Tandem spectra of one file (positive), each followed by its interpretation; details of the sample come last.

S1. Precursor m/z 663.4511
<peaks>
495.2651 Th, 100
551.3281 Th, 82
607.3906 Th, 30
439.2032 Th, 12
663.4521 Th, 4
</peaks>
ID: [M+H]+ of C42H63O4P, probably Tris(2,4-di-tert-butylphenyl)phosphate, CC(C)(C)c1ccc(OP(=O)(Oc2ccc(C(C)(C)C)cc2C(C)(C)C)Oc2ccc(C(C)(C)C)cc2C(C)(C)C)c(C(C)(C)C)c1. Likely class: Organic phosphoric acids and derivatives. It comes off at 0.1 min.
Structure candidates for C42H63O4P [M+H]+, most likely first: Tris(2,4-di-tert-butylphenyl)phosphate, CC(C)(C)c1ccc(OP(=O)(Oc2ccc(C(C)(C)C)cc2C(C)(C)C)Oc2ccc(C(C)(C)C)cc2C(C)(C)C)c(C(C)(C)C)c1 (0.80) | tris(3,5-ditert-butylphenyl) phosphate, CC(C)(C)c1cc(OP(=O)(Oc2cc(C(C)(C)C)cc(C(C)(C)C)c2)Oc2cc(C(C)(C)C)cc(C(C)(C)C)c2)cc(C(C)(C)C)c1 (0.04) | none of these (0.16)
Peak assignments: 439.2032: C26H32O4P+ | 495.2651: C30H40O4P+ | 551.3281: C34H48O4P+ | 607.3906: C38H56O4P+ (C4H8 lost) | 663.4521: precursor

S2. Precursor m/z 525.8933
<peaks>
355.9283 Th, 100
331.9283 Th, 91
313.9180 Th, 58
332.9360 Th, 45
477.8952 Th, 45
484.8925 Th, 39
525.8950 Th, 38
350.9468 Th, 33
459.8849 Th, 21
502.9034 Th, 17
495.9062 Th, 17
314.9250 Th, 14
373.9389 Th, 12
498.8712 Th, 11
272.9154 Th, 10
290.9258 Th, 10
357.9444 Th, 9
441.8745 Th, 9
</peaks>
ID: Reads as inorganic or metal-containing ion. It comes off at 0.2 min.

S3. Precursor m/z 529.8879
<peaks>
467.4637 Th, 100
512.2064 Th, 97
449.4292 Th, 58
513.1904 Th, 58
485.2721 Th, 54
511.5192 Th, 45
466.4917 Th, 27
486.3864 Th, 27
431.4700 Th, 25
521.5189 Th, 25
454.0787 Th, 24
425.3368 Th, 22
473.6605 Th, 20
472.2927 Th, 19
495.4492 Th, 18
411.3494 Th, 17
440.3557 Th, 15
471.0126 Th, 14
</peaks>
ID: Reads as inorganic or metal-containing ion. A better scan would help confirm this. It comes off at 0.2 min.

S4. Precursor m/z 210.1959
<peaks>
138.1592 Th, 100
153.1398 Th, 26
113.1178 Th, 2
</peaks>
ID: Ion formula C12H24N3+; adduct and structure open. A better scan would help confirm this. Much of the strong signal is not assigned to this ion. It comes off at 0.3 min.

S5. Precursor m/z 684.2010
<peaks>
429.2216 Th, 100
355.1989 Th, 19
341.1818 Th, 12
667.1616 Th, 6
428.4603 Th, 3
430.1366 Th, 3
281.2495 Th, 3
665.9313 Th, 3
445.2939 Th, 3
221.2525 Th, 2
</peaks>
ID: Reads as siloxane background ion. A better scan would help confirm this. It comes off at 0.3 min.

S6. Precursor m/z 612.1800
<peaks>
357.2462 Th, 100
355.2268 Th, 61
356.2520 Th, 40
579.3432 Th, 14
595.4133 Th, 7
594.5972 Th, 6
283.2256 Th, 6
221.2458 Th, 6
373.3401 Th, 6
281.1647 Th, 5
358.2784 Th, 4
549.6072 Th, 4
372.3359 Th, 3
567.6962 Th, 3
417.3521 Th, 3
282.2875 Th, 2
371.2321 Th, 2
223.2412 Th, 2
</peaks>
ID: Reads as siloxane background ion. A better scan would help confirm this. It comes off at 0.3 min.

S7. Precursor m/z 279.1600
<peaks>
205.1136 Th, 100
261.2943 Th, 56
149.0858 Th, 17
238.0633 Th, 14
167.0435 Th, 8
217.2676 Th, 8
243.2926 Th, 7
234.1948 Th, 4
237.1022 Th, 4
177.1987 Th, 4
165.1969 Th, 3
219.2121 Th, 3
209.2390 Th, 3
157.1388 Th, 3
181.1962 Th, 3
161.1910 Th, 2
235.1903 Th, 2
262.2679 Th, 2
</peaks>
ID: Ion formula C16H23O4+; adduct and structure open. A better scan would help confirm this. Much of the strong signal is not assigned to this ion. It comes off at 0.4 min.

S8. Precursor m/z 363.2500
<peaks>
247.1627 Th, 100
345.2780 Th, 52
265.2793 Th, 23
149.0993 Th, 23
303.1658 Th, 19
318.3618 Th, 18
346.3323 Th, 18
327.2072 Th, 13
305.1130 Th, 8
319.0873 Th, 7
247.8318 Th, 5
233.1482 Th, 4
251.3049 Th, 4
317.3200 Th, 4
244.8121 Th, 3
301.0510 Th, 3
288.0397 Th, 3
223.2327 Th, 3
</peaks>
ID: Ion formula C22H35O4+; adduct and structure open. A better scan would help confirm this. Much of the strong signal is not assigned to this ion. It comes off at 0.7 min.

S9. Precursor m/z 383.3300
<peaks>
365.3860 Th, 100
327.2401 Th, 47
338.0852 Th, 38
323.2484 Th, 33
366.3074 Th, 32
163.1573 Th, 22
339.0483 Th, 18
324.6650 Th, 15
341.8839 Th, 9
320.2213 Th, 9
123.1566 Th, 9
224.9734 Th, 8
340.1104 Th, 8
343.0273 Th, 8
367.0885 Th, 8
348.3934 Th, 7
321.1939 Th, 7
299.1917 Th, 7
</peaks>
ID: Tentative composition C27H43O+. A better scan would help confirm this. It comes off at 0.8 min.

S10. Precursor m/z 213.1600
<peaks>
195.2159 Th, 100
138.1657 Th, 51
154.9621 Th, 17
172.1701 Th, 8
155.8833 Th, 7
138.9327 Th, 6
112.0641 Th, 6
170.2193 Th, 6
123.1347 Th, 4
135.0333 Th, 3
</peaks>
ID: Ion formula C11H21N2O2+; adduct and structure open. A better scan would help confirm this. Much of the strong signal is not assigned to this ion. It comes off at 1.0 min.

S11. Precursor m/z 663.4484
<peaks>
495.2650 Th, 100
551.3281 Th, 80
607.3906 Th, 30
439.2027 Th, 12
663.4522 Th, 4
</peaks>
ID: [M+H]+ of C42H63O4P, probably Tris(2,4-di-tert-butylphenyl)phosphate, CC(C)(C)c1ccc(OP(=O)(Oc2ccc(C(C)(C)C)cc2C(C)(C)C)Oc2ccc(C(C)(C)C)cc2C(C)(C)C)c(C(C)(C)C)c1. Likely class: Organic phosphoric acids and derivatives. It comes off at 1.1 min.
Structure candidates for C42H63O4P [M+H]+, most likely first: Tris(2,4-di-tert-butylphenyl)phosphate, CC(C)(C)c1ccc(OP(=O)(Oc2ccc(C(C)(C)C)cc2C(C)(C)C)Oc2ccc(C(C)(C)C)cc2C(C)(C)C)c(C(C)(C)C)c1 (0.80) | tris(3,5-ditert-butylphenyl) phosphate, CC(C)(C)c1cc(OP(=O)(Oc2cc(C(C)(C)C)cc(C(C)(C)C)c2)Oc2cc(C(C)(C)C)cc(C(C)(C)C)c2)cc(C(C)(C)C)c1 (0.04) | none of these (0.16)
Peak assignments: 439.2027: C26H32O4P+ | 495.2650: C30H40O4P+ | 551.3281: C34H48O4P+ | 607.3906: C38H56O4P+ (C4H8 lost) | 663.4522: precursor

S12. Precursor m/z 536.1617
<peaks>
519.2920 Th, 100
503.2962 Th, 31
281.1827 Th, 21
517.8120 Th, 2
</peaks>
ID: Reads as siloxane background ion. A better scan would help confirm this. It comes off at 1.2 min.

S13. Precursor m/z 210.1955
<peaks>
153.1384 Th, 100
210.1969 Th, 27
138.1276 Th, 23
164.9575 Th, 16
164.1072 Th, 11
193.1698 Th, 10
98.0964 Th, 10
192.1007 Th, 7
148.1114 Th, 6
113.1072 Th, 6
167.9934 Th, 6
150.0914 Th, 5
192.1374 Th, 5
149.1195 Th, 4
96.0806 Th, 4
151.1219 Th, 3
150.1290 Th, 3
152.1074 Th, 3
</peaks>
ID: Tentative composition C12H24N3+. A better scan would help confirm this. It comes off at 1.2 min.
Peak assignments: 98.0964: C6H12N+ | 113.1072: C6H13N2+ (C6H11N lost) | 138.1276: C9H16N+ (C3H8N2 lost) | 153.1384: C9H17N2+ (C3H7N lost) | 193.1698: C12H21N2+ (NH3 lost) | 210.1969: precursor

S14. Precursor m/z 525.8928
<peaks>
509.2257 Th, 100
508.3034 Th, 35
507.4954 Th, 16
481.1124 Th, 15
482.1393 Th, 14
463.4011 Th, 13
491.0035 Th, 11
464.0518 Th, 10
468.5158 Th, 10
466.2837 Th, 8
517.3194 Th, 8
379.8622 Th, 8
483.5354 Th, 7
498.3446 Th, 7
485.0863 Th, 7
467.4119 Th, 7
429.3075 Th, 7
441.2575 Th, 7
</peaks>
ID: Reads as inorganic or metal-containing ion. A better scan would help confirm this. It comes off at 1.3 min.

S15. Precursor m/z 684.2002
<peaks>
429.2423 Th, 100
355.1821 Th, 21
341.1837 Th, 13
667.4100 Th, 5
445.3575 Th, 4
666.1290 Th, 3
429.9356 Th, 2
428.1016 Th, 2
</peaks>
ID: Reads as siloxane background ion. A better scan would help confirm this. It comes off at 1.3 min.

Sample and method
Organism or sample type: Homo sapiens
Instrument: LTQ Orbitrap Velos
Study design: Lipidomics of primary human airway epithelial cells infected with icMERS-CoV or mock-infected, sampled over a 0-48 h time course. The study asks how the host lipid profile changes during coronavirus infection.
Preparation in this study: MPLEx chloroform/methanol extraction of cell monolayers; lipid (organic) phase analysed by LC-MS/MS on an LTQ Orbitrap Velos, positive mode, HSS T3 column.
Material: primary human airway epithelial cells
Time: 0 h
Method: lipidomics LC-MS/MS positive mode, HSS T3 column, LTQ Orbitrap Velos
Treatment: mock infection
Data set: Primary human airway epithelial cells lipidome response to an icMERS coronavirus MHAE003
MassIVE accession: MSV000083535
